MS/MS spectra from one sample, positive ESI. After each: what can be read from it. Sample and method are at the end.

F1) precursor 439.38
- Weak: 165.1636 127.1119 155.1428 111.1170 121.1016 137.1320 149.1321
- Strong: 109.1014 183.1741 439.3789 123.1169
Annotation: By mass alone: 165.1636 C12H21+, 155.1428 C10H19O+, 127.1119 C8H15O+, 123.1169 C9H15+, 109.1014 C8H13+. Retention 8.1 min.

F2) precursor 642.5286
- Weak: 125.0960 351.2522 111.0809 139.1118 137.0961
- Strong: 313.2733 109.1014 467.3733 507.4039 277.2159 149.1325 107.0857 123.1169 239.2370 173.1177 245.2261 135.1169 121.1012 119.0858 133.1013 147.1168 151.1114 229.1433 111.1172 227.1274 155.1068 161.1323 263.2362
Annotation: By mass alone: 173.1177 C9H17O3+, 161.1323 C12H17+, 155.1068 C9H15O2+, 151.1114 C10H15O+, 149.1325 C11H17+, 147.1168 C11H15+, 139.1118 C9H15O+, 137.0961 C9H13O+, 135.1169 C10H15+, 133.1013 C10H13+, 125.0960 C8H13O+, 123.1169 C9H15+, 119.0858 C9H11+, 111.1172 C8H15+, 111.0809 C7H11O+, 109.1014 C8H13+, 107.0857 C8H11+. Retention 8.1 min.

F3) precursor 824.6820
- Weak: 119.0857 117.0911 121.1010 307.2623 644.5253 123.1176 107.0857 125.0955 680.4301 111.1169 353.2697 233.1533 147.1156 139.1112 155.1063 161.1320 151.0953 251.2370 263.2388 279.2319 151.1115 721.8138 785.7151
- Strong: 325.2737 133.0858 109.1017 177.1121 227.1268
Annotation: By mass alone: 161.1320 C12H17+, 151.1115 C10H15O+, 133.0858 C6H13O3+, 119.0857 C9H11+, 117.0911 C6H13O2+, 111.1169 C8H15+, 109.1017 C8H13+, 107.0857 C8H11+. Retention 8.0 min.

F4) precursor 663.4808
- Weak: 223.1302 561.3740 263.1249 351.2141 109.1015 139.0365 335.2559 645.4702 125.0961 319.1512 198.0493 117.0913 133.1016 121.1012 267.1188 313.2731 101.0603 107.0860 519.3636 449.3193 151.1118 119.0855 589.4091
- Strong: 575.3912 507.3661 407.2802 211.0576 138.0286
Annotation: By mass alone: 125.0961 C8H13O+, 109.1015 C8H13+. Retention 8.0 min.

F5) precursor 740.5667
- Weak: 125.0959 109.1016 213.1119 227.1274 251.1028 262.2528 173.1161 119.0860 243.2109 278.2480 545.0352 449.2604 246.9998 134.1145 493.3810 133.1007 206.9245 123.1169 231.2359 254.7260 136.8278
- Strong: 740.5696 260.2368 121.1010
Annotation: By mass alone: 133.1007 C10H13+, 125.0959 C8H13O+, 123.1169 C9H15+, 119.0860 C9H11+, 109.1016 C8H13+. Retention 8.0 min.

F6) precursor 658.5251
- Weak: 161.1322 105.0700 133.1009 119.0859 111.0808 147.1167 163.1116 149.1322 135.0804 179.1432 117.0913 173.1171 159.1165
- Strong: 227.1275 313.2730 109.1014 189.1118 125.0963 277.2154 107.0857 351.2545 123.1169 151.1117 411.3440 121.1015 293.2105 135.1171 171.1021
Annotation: By mass alone: 173.1171 C9H17O3+, 171.1021 C9H15O3+, 163.1116 C11H15O+, 161.1322 C12H17+, 159.1165 C12H15+, 151.1117 C10H15O+, 149.1322 C11H17+, 147.1167 C11H15+, 135.1171 C10H15+, 135.0804 C9H11O+, 133.1009 C10H13+, 125.0963 C8H13O+, 123.1169 C9H15+, 119.0859 C9H11+, 117.0913 C6H13O2+, 111.0808 C7H11O+, 109.1014 C8H13+, 107.0857 C8H11+, 105.0700 C8H9+. Retention 8.1 min.

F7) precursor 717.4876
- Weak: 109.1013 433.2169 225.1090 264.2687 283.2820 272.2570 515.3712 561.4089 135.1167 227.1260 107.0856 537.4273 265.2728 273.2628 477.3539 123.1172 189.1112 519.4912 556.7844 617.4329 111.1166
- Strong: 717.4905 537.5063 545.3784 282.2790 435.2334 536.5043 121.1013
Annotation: By mass alone: 135.1167 C10H15+, 109.1013 C8H13+, 107.0856 C8H11+. Retention 8.0 min.

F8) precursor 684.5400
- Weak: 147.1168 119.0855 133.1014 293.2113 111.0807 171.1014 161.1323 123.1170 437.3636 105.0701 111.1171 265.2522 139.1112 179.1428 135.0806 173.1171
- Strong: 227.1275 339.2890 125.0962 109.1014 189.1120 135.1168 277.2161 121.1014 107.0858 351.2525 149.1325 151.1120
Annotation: By mass alone: 171.1014 C9H15O3+, 161.1323 C12H17+, 151.1120 C10H15O+, 149.1325 C11H17+, 147.1168 C11H15+, 135.1168 C10H15+, 135.0806 C9H11O+, 133.1014 C10H13+, 125.0962 C8H13O+, 123.1170 C9H15+, 119.0855 C9H11+, 111.1171 C8H15+, 111.0807 C7H11O+, 109.1014 C8H13+, 107.0858 C8H11+, 105.0701 C8H9+. Retention 8.1 min.

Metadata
Listed for the study as a whole: Homo sapiens, Felis catus
MS platform: qExactive
This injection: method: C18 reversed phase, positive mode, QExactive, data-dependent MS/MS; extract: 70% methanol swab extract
Project: Fermentation Festival Samples GNPS
